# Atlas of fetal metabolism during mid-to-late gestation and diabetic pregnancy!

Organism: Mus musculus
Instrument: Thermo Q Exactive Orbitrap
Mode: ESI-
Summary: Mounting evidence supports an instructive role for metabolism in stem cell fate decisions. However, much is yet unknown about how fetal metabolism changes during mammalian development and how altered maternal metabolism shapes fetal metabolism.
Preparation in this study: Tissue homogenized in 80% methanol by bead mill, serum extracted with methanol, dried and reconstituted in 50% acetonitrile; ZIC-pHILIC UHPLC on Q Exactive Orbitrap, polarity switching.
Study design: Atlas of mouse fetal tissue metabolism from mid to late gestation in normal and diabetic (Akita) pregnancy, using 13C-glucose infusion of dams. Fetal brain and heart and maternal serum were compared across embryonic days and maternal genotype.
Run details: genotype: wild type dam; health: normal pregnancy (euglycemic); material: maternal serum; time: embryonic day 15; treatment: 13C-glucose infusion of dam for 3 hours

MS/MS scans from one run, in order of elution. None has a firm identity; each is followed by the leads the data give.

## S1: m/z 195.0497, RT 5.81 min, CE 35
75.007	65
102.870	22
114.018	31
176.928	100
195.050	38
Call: Tentative composition C6H11O7-. A better scan would help confirm this. Much of the strong signal is not assigned to this ion. The spectrum may be mixed.

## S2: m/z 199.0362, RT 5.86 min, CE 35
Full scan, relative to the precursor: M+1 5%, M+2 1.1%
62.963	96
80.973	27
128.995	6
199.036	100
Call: Tentative composition C5H12O6P-. Much of the strong signal is not assigned to this ion.

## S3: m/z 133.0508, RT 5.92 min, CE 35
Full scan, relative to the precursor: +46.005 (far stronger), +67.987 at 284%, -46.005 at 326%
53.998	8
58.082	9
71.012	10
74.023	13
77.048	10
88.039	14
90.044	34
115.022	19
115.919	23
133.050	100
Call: Tentative composition C5H9O4-. A better scan would help confirm this.

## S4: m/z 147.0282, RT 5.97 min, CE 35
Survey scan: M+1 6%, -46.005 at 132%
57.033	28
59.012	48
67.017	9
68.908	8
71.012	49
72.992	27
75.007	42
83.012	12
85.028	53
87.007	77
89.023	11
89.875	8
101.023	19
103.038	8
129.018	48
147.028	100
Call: Mass differences fit H2O to 129.018, CH2O2 to 101.023, C2H4O2 to 87.007, CH2O2 + H2O to 83.012. No formula scored well. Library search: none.

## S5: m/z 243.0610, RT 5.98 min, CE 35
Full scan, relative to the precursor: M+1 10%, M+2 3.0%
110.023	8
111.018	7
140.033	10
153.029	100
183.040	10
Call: Ion formula C9H11N2O6-; adduct and structure open.

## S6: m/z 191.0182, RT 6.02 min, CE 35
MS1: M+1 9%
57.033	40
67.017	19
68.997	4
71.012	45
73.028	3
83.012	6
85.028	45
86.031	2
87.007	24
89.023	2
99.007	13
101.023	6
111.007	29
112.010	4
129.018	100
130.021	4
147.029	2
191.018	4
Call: Ion formula C6H7O7-; adduct and structure open. Much of the strong signal is not assigned to this ion.

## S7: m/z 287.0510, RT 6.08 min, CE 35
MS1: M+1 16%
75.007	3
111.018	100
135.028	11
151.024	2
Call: Tentative composition C10H11N2O8-. A better scan would help confirm this.

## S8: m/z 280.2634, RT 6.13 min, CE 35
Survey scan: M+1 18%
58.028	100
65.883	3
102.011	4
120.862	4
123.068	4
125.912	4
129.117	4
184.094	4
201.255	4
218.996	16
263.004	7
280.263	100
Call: Tentative composition C18H34NO-. Much of the strong signal is not assigned to this ion.

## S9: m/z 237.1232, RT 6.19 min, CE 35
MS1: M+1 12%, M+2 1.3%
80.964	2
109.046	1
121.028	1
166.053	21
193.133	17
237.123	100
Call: Tentative composition C12H17N2O3-.

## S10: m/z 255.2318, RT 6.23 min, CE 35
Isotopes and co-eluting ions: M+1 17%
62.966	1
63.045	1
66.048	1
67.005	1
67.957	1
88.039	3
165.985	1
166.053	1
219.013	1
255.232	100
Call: Tentative composition C16H31O2-.

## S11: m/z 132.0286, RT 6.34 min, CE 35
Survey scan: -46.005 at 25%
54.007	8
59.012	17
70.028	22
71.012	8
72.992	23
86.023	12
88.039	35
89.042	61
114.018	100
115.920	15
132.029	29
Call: Mass differences fit H2O to 114.018, CO2 to 88.039, CH2O2 to 86.023. No formula scored well. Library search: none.

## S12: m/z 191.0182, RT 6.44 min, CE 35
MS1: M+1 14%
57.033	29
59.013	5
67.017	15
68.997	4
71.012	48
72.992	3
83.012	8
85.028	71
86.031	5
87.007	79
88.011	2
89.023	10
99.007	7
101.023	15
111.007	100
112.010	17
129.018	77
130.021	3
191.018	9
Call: Tentative composition C6H7O7-. A better scan would help confirm this. Much of the strong signal is not assigned to this ion.

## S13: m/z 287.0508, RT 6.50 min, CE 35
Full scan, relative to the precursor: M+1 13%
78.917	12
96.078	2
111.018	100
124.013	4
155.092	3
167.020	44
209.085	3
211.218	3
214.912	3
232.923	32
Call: Tentative composition C10H11N2O8-. A better scan would help confirm this.

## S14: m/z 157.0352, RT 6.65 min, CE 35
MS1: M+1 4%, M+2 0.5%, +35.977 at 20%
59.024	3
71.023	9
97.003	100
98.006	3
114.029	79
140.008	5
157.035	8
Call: Tentative composition C4H5N4O3-. This spectrum alone may not be enough to confirm it. Much of the strong signal is not assigned to this ion.

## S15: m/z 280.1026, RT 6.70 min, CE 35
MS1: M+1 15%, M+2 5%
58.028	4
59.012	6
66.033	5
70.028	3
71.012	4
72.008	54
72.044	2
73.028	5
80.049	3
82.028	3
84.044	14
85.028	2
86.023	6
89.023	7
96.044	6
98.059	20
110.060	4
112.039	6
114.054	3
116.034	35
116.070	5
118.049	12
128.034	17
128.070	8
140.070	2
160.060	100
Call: C10H18NO8-; most likely C10H19NO8 as [M-H]-. No structure assigned.
